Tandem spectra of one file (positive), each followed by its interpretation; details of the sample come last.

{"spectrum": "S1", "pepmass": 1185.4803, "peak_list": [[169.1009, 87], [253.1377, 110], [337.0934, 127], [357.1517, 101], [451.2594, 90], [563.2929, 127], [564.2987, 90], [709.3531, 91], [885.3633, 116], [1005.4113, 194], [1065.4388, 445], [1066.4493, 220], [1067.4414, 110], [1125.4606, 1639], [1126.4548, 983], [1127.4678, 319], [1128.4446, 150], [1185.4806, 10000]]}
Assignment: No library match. No formula scored well. Neutral losses: C2H4O2 to 1125.4606, C6H12O6 to 1005.4113. RT = 6.3 min

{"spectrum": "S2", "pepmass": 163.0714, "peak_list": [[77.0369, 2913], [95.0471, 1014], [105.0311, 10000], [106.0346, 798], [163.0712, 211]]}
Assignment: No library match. Tentative formulas, best first: C5H11N2O4+ 0.20. RT = 6.8 min

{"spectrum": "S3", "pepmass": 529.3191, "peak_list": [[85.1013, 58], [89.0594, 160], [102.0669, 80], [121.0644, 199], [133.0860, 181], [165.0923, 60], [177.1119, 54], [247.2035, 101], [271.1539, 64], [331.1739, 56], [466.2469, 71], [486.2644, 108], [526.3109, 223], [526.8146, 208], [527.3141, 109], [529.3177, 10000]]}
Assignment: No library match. No formula scored well. Fragments with one fitting formula: 89.0594 C4H9O2+, 85.1013 C6H13+. Possible markers: 89.0594 (polyethylene glycol unit). RT = 7.0 min

{"spectrum": "S4", "pepmass": 597.4622, "peak_list": [[71.0870, 529, "C5H11+"], [85.0993, 844], [89.0599, 6768, "C4H9O2+"], [90.0604, 338], [97.1009, 322], [113.1322, 913, "C8H17+"], [117.0918, 529, "C6H13O2+"], [125.1323, 310], [131.0684, 328], [133.0863, 9941, "C6H13O3+"], [134.0885, 897], [177.1123, 4709, "C8H17O4+"], [183.2106, 716, "C13H27+"], [221.1401, 557, "C10H21O5+"], [271.2683, 366], [311.2587, 597, "C19H35O3+"], [318.2054, 347], [327.2042, 319], [375.1456, 2473], [415.2507, 779, "C18H39O10+"], [473.2182, 1079], [474.2214, 366], [531.3837, 651, "C29H55O8+"], [594.3893, 510], [595.2542, 10000], [595.3495, 566], [595.3903, 444], [597.4640, 344, "C31H65O10+ (precursor)"]]}
Assignment: Likely formula C31H64O10 ([M+H]+, ion C31H65O10+). Likely class: Organooxygen compounds. A better scan would help confirm this. RT = 7.6 min.
Chance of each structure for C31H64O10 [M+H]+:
- CCCCCCCCCCCCCOCCOCCOCCOCCOCCOCCOCCOCCOCCO (0.25)
- CCCCCCCCCCC(C)COCCOCCOCCOCCOCCOCCOCCOCCOCCO (0.03)
- CC(C)CCCCCCCCCCOCCOCCOCCOCCOCCOCCOCCOCCOCCO (0.03)
- not listed (0.69)

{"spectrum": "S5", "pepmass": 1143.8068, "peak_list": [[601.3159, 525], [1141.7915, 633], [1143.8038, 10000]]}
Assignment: Ion formula probably C57H116NaO20+. Another ion of the same compound would help confirm this. RT = 8.2 min

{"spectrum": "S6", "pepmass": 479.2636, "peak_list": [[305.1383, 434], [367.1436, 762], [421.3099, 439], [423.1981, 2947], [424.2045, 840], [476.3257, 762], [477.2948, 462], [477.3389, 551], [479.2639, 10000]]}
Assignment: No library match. Tentative formulas, best first: C26H39O8+ 0.22. Neutral losses: C4H8 to 423.1981. RT = 8.3 min

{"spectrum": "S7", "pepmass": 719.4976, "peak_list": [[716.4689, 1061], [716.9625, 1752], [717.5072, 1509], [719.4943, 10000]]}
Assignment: Ion formula probably C36H72NaO12+. RT = 8.3 min

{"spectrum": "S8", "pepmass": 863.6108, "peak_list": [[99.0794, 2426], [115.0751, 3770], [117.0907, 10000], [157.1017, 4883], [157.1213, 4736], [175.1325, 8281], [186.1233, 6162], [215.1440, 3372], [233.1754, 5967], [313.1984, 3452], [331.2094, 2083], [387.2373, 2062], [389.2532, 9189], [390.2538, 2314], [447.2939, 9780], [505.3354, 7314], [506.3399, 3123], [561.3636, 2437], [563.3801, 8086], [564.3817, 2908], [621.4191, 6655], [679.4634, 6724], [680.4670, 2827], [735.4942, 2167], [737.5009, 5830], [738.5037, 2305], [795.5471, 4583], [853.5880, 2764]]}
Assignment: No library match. No formula scored well. Neutral losses: C5H8 to 795.5471. RT = 10.1 min

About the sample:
Instrument: maXis
Study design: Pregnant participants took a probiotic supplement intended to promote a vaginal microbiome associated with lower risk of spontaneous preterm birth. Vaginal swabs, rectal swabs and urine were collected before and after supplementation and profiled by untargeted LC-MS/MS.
Run type: blank
Method: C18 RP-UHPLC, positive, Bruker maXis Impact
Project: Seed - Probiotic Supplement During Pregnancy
